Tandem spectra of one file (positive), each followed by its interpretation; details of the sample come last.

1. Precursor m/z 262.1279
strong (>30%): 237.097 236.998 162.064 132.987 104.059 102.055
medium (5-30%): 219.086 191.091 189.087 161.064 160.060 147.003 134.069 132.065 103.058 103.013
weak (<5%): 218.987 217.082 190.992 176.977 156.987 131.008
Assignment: By mass alone: 132.065 C5H10NO3+, 102.055 C4H8NO2+. No confident formula. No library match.

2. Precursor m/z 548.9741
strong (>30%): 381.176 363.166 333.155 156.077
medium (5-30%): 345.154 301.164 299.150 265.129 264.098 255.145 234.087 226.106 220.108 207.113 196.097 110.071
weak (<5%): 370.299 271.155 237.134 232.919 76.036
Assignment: By mass alone: 156.077 C6H10N3O2+, 110.071 C5H8N3+. No confident formula. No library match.

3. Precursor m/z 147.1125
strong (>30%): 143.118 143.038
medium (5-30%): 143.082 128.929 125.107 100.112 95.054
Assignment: Ion formula probably C6H15N2O2+. Some main peaks are unassigned, so the spectrum may be mixed.

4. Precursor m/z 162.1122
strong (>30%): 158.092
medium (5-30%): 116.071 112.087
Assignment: Ion formula probably C7H16NO3+. Some main peaks are unassigned, so the spectrum may be mixed.

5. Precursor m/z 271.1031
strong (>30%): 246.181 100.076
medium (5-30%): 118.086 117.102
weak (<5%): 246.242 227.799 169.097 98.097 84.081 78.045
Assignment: By mass alone: 118.086 C5H12NO2+, 117.102 C5H13N2O+. No confident formula. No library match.

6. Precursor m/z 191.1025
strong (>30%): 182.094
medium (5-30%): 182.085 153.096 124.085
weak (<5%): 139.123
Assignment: Ion formula probably C7H15N2O4+. Some main peaks are unassigned, so the spectrum may be mixed.

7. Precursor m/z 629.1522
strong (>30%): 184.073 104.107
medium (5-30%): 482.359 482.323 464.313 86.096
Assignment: By mass alone: 104.107 C5H14NO+, 86.096 C5H12N+. Commonly read as 104.107 (choline), though other structures fit. No confident formula. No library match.

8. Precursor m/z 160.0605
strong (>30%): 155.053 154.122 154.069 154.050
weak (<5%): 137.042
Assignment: Ion formula probably C6H10NO4+. May be an in-source fragment. Some main peaks are unassigned, so the spectrum may be mixed.

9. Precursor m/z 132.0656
strong (>30%): 84.044 [C4H6NO+ (loss of CH4O2)]
medium (5-30%): 130.050
Assignment: Likely formula C5H9NO3 ([M+H]+, ion C5H10NO3+). Confidence 0.85.

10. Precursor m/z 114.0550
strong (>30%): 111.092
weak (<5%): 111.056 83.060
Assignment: Ion formula probably C5H8NO2+. Some main peaks are unassigned, so the spectrum may be mixed.

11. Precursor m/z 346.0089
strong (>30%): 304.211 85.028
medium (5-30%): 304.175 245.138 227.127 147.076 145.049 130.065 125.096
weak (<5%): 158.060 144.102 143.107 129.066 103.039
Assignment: By mass alone: 130.065 C9H8N+, 85.028 C4H5O2+. Commonly read as 130.065 (indole methylene), though other structures fit. No confident formula. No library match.

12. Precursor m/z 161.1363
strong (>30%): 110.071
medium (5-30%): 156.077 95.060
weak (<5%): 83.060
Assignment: No confident formula. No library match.

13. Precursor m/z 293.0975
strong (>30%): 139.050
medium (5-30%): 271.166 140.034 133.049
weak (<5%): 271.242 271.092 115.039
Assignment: By mass alone: 140.034 C6H6NO3+, 139.050 C6H7N2O2+. No confident formula. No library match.

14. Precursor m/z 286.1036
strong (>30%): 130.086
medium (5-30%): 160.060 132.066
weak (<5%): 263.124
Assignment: Formula candidates: C11H16N3O6+ (91% of fragment height). Top candidate: [M+H]+ of C11H15N3O6. If C11H16N3O6+: fragment formulas: 160.060 C6H10NO4+, 132.066 C5H10NO3+, 130.086 C6H12NO2+. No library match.

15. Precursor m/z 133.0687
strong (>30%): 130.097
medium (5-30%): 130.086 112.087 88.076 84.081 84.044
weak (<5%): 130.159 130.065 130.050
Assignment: No confident formula. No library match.

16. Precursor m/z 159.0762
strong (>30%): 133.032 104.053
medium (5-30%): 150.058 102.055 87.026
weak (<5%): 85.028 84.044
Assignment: Composition C6H11N2O3+; not identified further. This ion alone may not settle the call. Some main peaks are unassigned, so the spectrum may be mixed.

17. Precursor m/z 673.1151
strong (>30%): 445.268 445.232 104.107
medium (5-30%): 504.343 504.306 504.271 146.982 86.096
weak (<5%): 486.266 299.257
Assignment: By mass alone: 104.107 C5H14NO+, 86.096 C5H12N+. Commonly read as 104.107 (choline), 86.096 (leucine or isoleucine immonium), though other structures fit. No confident formula. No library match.

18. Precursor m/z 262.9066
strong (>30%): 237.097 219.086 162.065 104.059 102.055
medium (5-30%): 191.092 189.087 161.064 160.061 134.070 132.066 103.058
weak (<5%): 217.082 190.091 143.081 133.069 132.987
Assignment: No confident formula. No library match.

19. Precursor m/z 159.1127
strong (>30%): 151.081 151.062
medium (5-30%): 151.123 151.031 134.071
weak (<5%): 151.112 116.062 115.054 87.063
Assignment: Ion formula probably C7H15N2O2+. Some main peaks are unassigned, so the spectrum may be mixed.

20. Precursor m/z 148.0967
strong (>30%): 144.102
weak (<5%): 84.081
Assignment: Ion formula probably C6H14NO3+. Some main peaks are unassigned, so the spectrum may be mixed.

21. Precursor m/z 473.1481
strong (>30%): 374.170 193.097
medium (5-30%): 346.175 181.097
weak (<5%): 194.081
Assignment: Formula candidates: C22H25N4O6S+ (100% of fragment height). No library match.

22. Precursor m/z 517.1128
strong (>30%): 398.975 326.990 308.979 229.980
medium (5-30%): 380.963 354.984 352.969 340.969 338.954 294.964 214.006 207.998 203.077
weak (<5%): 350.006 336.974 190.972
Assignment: Reads as inorganic or metal-containing ion. Confidence 0.65.
